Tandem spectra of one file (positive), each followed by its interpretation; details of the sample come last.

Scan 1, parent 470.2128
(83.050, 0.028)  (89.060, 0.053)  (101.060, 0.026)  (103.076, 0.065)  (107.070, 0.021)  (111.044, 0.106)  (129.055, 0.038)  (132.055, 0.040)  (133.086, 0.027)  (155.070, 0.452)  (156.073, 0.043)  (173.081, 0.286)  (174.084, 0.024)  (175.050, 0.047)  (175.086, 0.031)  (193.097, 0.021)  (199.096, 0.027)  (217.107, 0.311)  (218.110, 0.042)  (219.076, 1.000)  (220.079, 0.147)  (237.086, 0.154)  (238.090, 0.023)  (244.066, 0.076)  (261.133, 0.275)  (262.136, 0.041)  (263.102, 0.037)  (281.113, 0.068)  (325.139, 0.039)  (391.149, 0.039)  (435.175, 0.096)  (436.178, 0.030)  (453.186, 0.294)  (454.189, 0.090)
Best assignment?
Losses from the precursor: NH3 to 453.186. Fragments with one fitting formula: 89.060 C4H9O2+. Tentative formulas, best first: C25H32N3O4S+ (100% of fragment height); C19H33N3NaO9+ (100% of fragment height). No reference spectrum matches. RT 240 s.

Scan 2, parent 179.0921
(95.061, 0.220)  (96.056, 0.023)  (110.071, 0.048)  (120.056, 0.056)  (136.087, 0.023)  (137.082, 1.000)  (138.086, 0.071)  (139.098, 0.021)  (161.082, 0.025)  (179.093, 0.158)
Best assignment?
Likely formula C8H10N4O ([M+H]+, ion C8H11N4O+). RT 238 s.
Peak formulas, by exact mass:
  179.093 = C8H11N4O+ (precursor)
  137.082 = C6H9N4+ (loss of C2H2O)
  120.056 = C6H6N3+ (loss of C2H5NO)
  110.071 = C5H8N3+ (loss of C3H3NO)
  95.061 = C5H7N2+ (loss of C3H4N2O)

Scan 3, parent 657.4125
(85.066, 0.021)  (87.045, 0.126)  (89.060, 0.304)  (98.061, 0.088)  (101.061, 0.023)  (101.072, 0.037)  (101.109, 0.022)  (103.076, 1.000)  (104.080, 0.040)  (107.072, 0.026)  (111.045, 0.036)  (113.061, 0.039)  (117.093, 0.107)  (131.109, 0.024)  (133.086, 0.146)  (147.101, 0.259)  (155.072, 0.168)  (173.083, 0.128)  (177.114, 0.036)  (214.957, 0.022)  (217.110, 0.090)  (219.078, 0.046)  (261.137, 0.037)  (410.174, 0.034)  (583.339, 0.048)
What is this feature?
Fragments with one fitting formula: 117.093 C6H13O2+, 89.060 C4H9O2+, 87.045 C4H7O2+. Often a marker: 89.060 (polyethylene glycol unit); isomers are possible. No formula scored well. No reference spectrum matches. RT 238 s.

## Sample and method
Source: Homo sapiens
MS platform: Q Exactive
Preparation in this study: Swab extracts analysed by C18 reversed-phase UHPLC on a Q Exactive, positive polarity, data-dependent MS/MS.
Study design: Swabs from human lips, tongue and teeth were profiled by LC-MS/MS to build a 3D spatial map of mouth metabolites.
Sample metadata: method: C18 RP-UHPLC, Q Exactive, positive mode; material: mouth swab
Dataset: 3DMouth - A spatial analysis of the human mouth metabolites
